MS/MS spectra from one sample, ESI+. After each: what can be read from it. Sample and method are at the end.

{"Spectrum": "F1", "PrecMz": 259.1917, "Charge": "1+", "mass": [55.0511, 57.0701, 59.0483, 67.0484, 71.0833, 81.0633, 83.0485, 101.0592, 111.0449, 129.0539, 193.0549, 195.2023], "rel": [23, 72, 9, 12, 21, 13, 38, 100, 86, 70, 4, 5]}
[M+H]+ of C14H26O4; probably Mono(2-ethylhexyl) adipate, CCCCC(CC)COC(=O)CCCCC(=O)O or a near isomer. Retention 1572 s.
Structure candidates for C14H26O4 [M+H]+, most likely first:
Mono(2-ethylhexyl) adipate, CCCCC(CC)COC(=O)CCCCC(=O)O: 39%
Diisobutyl adipate, CC(C)COC(=O)CCCCC(=O)OCC(C)C: 4%
other: 57%
Annotated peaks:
m/z 129.0539 C6H9O3+
m/z 111.0449 C6H7O2+
m/z 101.0592 C5H9O2+
m/z 83.0485 C5H7O+
m/z 59.0483 C3H7O+
m/z 57.0701 C4H9+

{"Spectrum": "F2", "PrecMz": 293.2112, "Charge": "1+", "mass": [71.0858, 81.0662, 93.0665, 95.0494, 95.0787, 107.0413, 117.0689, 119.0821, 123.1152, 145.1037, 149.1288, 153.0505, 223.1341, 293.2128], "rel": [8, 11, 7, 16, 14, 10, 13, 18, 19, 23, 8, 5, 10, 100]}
Composition C18H29O3+; not identified further. This ion alone may not settle the call. Retention 1575 s.

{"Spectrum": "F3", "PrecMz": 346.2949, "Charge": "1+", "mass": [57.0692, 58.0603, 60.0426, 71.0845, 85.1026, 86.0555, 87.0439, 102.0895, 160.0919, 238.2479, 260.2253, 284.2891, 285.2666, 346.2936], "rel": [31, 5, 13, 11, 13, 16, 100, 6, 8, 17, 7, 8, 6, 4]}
Ion formula probably C19H40NO4+. Retention 1575 s.
Annotated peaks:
m/z 346.2936 precursor
m/z 102.0895 C5H12NO+
m/z 87.0439 C4H7O2+
m/z 71.0845 C5H11+
m/z 60.0426 C2H6NO+
m/z 57.0692 C4H9+

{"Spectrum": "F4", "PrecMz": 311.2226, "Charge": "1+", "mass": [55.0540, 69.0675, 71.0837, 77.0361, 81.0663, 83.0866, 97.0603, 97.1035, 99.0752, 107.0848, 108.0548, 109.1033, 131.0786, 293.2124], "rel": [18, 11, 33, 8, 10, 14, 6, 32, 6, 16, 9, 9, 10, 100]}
Ion C18H31O4+, likely [M+H]+ of C18H30O4; structure open. Retention 1578 s.
Annotated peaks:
m/z 293.2124 C18H29O3+ (loss of H2O)
m/z 107.0848 C8H11+
m/z 83.0866 C6H11+
m/z 71.0837 C5H11+
m/z 55.0540 C4H7+

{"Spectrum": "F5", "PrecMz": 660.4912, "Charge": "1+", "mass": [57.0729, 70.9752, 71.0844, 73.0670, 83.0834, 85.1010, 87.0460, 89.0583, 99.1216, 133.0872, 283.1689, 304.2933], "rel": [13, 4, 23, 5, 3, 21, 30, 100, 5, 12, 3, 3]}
Tentatively CCCCCCCCCCOCCOCCOCCOCCOCCOCCOCCOCCOCCOCCOCCO or a related isomer (C32H66O12, [M+NH4]+). Class: Organooxygen compounds. Retention 1591 s.
Structure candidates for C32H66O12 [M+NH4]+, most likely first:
CCCCCCCCCCOCCOCCOCCOCCOCCOCCOCCOCCOCCOCCOCCO: 59%
other: 41%
Annotated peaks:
m/z 89.0583 C4H9O2+
m/z 85.1010 C6H13+
m/z 71.0844 C5H11+

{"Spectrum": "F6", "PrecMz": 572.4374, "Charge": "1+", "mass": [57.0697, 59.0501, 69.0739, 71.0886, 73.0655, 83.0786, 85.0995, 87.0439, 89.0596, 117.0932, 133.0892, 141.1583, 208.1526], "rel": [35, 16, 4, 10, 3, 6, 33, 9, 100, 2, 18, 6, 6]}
Tentatively CCCCCCCCCCOCCOCCOCCOCCOCCOCCOCCOCCOCCO or a related isomer (C28H58O10, [M+NH4]+). Class: Organooxygen compounds. Retention 1592 s.
Structure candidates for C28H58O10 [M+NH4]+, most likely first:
CCCCCCCCCCOCCOCCOCCOCCOCCOCCOCCOCCOCCO: 51%
CC(C)CCCCCCCOCCOCCOCCOCCOCCOCCOCCOCCOCCO: 4%
other: 45%
Annotated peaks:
m/z 208.1526 C9H22NO4+
m/z 89.0596 C4H9O2+
m/z 87.0439 C4H7O2+
m/z 85.0995 C6H13+
m/z 59.0501 C3H7O+
m/z 57.0697 C4H9+

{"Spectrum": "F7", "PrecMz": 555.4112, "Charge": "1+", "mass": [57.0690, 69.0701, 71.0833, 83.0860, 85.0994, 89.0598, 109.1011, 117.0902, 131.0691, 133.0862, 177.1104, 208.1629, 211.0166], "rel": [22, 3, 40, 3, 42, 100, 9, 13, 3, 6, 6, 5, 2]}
Tentatively CCCCCCCCCCOCCOCCOCCOCCOCCOCCOCCOCCOCCO or a related isomer (C28H58O10, [M+H]+). Class: Organooxygen compounds. Retention 1593 s.
Structure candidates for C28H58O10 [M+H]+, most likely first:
CCCCCCCCCCOCCOCCOCCOCCOCCOCCOCCOCCOCCO: 51%
CC(C)CCCCCCCOCCOCCOCCOCCOCCOCCOCCOCCOCCO: 6%
other: 43%
Annotated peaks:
m/z 177.1104 C8H17O4+
m/z 133.0862 C6H13O3+
m/z 117.0902 C6H13O2+
m/z 109.1011 C8H13+
m/z 89.0598 C4H9O2+
m/z 85.0994 C6H13+
m/z 57.0690 C4H9+

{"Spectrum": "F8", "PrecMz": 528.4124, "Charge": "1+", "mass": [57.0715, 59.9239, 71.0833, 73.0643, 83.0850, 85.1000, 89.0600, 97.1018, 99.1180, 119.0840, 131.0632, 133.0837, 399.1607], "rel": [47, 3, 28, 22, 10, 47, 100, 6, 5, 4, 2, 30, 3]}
Tentatively CCCCCCCCCCOCCOCCOCCOCCOCCOCCOCCOCCO or a related isomer (C26H54O9, [M+NH4]+). Retention 1596 s.
Structure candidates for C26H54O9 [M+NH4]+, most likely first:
CCCCCCCCCCOCCOCCOCCOCCOCCOCCOCCOCCO: 70%
other: 30%
Annotated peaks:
m/z 133.0837 C6H13O3+
m/z 99.1180 C7H15+
m/z 97.1018 C7H13+
m/z 89.0600 C4H9O2+
m/z 85.1000 C6H13+
m/z 83.0850 C6H11+
m/z 73.0643 C4H9O+

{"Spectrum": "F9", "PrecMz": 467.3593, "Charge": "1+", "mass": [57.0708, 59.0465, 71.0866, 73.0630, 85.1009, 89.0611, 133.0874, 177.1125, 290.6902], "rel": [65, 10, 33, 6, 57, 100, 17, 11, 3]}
Composition C24H51O8+; not identified further. Class: Organooxygen compounds. Retention 1596 s.
Annotated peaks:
m/z 177.1125 C8H17O4+
m/z 85.1009 C6H13+
m/z 73.0630 C4H9O+
m/z 71.0866 C5H11+
m/z 57.0708 C4H9+

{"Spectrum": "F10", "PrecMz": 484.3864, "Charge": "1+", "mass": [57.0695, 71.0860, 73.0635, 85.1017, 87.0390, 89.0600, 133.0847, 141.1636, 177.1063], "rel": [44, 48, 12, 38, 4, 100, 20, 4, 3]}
Tentatively CCCCCCCCCCOCCOCCOCCOCCOCCOCCOCCO or a related isomer (C24H50O8, [M+NH4]+). Retention 1596 s.
Structure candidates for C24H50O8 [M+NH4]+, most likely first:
CCCCCCCCCCOCCOCCOCCOCCOCCOCCOCCO: 65%
other: 35%
Annotated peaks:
m/z 133.0847 C6H13O3+
m/z 89.0600 C4H9O2+
m/z 85.1017 C6H13+
m/z 73.0635 C4H9O+
m/z 71.0860 C5H11+
m/z 57.0695 C4H9+

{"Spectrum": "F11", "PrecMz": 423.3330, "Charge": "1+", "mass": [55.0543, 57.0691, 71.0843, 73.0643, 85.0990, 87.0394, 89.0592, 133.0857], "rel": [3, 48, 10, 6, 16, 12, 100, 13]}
Tentatively CCCCCCCCCCOCCOCCOCCOCCOCCOCCO or a related isomer (C22H46O7, [M+H]+). Class: Organooxygen compounds. Retention 1598 s.
Structure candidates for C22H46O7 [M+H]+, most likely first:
CCCCCCCCCCOCCOCCOCCOCCOCCOCCO: 59%
other: 41%
Annotated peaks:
m/z 133.0857 C6H13O3+
m/z 89.0592 C4H9O2+
m/z 73.0643 C4H9O+
m/z 71.0843 C5H11+
m/z 57.0691 C4H9+

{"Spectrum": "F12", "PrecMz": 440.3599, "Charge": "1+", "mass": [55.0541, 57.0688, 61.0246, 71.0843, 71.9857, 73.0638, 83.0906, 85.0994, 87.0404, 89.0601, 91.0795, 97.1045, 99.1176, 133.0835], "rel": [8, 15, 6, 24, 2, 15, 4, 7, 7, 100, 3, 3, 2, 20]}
Tentatively CCCCCCCCCCOCCOCCOCCOCCOCCOCCO or a related isomer (C22H46O7, [M+NH4]+). Retention 1599 s.
Structure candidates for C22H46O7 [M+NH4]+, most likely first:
CCCCCCCCCCOCCOCCOCCOCCOCCOCCO: 60%
CC(C)CCCCCCCOCCOCCOCCOCCOCCOCCO: 6%
other: 34%
Annotated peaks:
m/z 89.0601 C4H9O2+
m/z 85.0994 C6H13+
m/z 73.0638 C4H9O+
m/z 71.0843 C5H11+
m/z 57.0688 C4H9+
m/z 55.0541 C4H7+

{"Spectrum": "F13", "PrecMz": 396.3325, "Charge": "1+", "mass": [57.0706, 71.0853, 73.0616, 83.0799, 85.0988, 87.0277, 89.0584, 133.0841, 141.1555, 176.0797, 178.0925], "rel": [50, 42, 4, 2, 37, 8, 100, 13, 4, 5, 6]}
Tentatively 2-[2-[2-[2-(2-decoxyethoxy)ethoxy]ethoxy]ethoxy]ethanol, CCCCCCCCCCOCCOCCOCCOCCOCCO or a related isomer (C20H42O6, [M+NH4]+). Retention 1600 s.
Structure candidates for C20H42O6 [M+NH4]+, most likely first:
2-[2-[2-[2-(2-decoxyethoxy)ethoxy]ethoxy]ethoxy]ethanol, CCCCCCCCCCOCCOCCOCCOCCOCCO: 62%
other: 38%
Annotated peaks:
m/z 133.0841 C6H13O3+
m/z 89.0584 C4H9O2+
m/z 71.0853 C5H11+
m/z 57.0706 C4H9+

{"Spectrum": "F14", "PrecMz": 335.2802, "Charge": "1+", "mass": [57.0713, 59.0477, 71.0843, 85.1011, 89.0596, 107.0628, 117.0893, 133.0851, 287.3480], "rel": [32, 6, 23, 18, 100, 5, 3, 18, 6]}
Tentatively 2-[2-[2-(2-decoxyethoxy)ethoxy]ethoxy]ethanol, CCCCCCCCCCOCCOCCOCCOCCO or a related isomer (C18H38O5, [M+H]+). Retention 1601 s.
Structure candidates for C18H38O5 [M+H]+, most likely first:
2-[2-[2-(2-decoxyethoxy)ethoxy]ethoxy]ethanol, CCCCCCCCCCOCCOCCOCCOCCO: 68%
other: 32%
Annotated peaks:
m/z 85.1011 C6H13+
m/z 71.0843 C5H11+
m/z 59.0477 C3H7O+

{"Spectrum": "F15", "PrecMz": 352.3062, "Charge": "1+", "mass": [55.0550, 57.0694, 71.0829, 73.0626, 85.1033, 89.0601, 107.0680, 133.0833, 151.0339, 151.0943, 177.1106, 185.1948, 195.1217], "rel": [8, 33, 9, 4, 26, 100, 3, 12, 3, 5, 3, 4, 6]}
Tentatively 2-[2-[2-(2-decoxyethoxy)ethoxy]ethoxy]ethanol, CCCCCCCCCCOCCOCCOCCOCCO or a related isomer (C18H38O5, [M+NH4]+). Class: Organooxygen compounds. Retention 1604 s.
Structure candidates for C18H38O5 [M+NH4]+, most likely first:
2-[2-[2-(2-decoxyethoxy)ethoxy]ethoxy]ethanol, CCCCCCCCCCOCCOCCOCCOCCO: 58%
2-[2-[2-[2-(8-methylnonoxy)ethoxy]ethoxy]ethoxy]ethanol, CC(C)CCCCCCCOCCOCCOCCOCCO: 8%
other: 34%
Annotated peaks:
m/z 195.1217 C8H19O5+
m/z 151.0943 C6H15O4+
m/z 57.0694 C4H9+
m/z 55.0550 C4H7+

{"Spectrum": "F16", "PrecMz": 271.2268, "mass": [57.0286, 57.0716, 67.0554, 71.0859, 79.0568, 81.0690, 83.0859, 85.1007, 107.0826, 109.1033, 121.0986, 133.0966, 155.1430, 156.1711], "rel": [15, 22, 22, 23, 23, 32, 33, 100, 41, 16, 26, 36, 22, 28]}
Ion formula probably C16H31O3+. This scan alone may not settle the call. Retention 1610 s.
Annotated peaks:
m/z 155.1430 C10H19O+
m/z 85.1007 C6H13+
m/z 83.0859 C6H11+
m/z 81.0690 C6H9+
m/z 71.0859 C5H11+
m/z 67.0554 C5H7+

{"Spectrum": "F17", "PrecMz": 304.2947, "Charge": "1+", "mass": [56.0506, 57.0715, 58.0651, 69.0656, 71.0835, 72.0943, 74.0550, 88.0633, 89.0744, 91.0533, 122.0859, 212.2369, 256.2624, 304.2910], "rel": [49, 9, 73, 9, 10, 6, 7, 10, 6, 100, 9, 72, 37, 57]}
Formula candidates: C16H38N3O2+ (score 0.08, explains 79%). By mass alone: 71.0835 C5H11+, 58.0651 C3H8N+, 56.0506 C3H6N+. Retention 1612 s.

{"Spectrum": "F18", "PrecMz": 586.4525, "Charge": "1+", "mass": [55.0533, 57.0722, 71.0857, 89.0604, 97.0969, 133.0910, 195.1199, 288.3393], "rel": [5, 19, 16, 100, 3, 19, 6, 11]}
By mass alone: 89.0604 C4H9O2+, 71.0857 C5H11+, 55.0533 C4H7+. Retention 1625 s.

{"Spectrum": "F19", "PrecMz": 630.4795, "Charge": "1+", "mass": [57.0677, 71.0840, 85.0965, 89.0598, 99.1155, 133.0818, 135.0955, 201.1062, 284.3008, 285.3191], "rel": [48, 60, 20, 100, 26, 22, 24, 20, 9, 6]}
By mass alone: 99.1155 C7H15+, 89.0598 C4H9O2+, 71.0840 C5H11+. Retention 1625 s.

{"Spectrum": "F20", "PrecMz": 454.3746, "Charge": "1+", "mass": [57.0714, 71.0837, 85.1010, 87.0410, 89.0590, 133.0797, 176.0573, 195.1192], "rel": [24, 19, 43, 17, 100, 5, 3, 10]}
Tentatively CCCCCCCCCCCOCCOCCOCCOCCOCCOCCO or a related isomer (C23H48O7, [M+NH4]+). Class: Organooxygen compounds. Retention 1631 s.
Structure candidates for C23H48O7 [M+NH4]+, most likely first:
CCCCCCCCCCCOCCOCCOCCOCCOCCOCCO: 60%
other: 40%
Annotated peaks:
m/z 89.0590 C4H9O2+
m/z 85.1010 C6H13+
m/z 71.0837 C5H11+

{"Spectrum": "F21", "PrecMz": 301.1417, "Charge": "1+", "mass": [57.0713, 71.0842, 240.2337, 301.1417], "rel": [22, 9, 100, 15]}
Ion formula probably C16H22NaO4+. Much of the strong signal is not assigned to this ion. Retention 1637 s.

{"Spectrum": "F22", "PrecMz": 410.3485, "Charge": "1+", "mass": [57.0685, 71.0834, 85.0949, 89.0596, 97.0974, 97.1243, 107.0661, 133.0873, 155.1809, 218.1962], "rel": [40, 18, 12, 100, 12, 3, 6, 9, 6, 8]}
By mass alone: 89.0596 C4H9O2+, 57.0685 C4H9+. Retention 1638 s.

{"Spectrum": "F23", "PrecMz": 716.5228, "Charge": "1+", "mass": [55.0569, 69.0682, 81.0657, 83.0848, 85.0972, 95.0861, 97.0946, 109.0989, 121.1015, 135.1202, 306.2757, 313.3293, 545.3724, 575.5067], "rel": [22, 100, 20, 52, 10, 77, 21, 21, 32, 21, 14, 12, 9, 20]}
Likely the lipid PE 34:2 (C39H74NO8P, [M+H]+). Retention 1643 s.
Annotated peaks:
m/z 306.2757 C20H36NO+
m/z 121.1015 C9H13+
m/z 95.0861 C7H11+
m/z 83.0848 C6H11+
m/z 69.0682 C5H9+

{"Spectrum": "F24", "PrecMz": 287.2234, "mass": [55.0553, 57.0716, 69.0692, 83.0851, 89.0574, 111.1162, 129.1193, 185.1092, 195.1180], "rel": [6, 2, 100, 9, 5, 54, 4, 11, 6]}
Likely 2,2,4-Trimethyl-1,3-pentadienol diisobutyrate, CC(C)C(=O)OCC(C)(C)C(OC(=O)C(C)C)C(C)C (C16H30O4, [M+H]+). Retention 1668 s.
Structure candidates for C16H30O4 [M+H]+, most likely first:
2,2,4-Trimethyl-1,3-pentadienol diisobutyrate, CC(C)C(=O)OCC(C)(C)C(OC(=O)C(C)C)C(C)C: 83%
other: 17%
Annotated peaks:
m/z 111.1162 C8H15+
m/z 83.0851 C6H11+
m/z 69.0692 C5H9+
m/z 55.0553 C4H7+

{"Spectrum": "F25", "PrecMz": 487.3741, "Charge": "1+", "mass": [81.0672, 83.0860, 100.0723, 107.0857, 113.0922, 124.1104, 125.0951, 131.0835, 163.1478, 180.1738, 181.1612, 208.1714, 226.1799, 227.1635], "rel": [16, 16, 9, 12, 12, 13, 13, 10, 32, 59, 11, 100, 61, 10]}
Ion formula probably C26H51N2O6+. Retention 1692 s.
Annotated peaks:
m/z 227.1635 C13H23O3+
m/z 226.1799 C13H24NO2+
m/z 180.1738 C12H22N+
m/z 163.1478 C12H19+
m/z 131.0835 C10H11+
m/z 125.0951 C8H13O+
m/z 124.1104 C8H14N+
m/z 107.0857 C8H11+
m/z 83.0860 C6H11+

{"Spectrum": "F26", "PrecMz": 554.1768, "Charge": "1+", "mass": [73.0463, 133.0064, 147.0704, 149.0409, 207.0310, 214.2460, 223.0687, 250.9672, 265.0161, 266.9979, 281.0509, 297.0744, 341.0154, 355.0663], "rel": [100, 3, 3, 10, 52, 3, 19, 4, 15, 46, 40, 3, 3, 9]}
Likely siloxane background ion. Retention 1725 s.

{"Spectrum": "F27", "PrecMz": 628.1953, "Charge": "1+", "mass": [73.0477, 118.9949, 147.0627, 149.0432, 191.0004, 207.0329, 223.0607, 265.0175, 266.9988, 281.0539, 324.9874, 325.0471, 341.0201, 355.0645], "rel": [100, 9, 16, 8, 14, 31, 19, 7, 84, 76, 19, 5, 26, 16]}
Likely siloxane background ion. Retention 1769 s.

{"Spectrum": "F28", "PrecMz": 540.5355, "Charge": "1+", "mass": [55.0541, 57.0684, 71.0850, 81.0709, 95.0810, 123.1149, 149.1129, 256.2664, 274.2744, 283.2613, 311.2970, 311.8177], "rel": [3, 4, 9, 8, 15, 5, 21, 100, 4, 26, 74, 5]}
Composition C34H70NO3+; not identified further. This scan alone may not settle the call. Much of the strong signal is not assigned to this ion. Retention 1850 s.

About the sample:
Species: Vibrio cholerae
Acquired on: 6530A Q-TOF LC/MS
Preparation in this study: Cells washed with PBS, extracted with methanol:acetonitrile:ethyl acetate (1:1:1) by sonication, resuspended in water:acetonitrile 80:20. Nano-LC C18 with Q-TOF 6530 in positive mode, data-dependent MS2.
Strain: O1 El Tor A1552 smooth variant
Medium: Lysogeny Broth
Dataset: Vibrio cholerae in planktonic and biofilm growth modes exposed to Ag nanoparticles
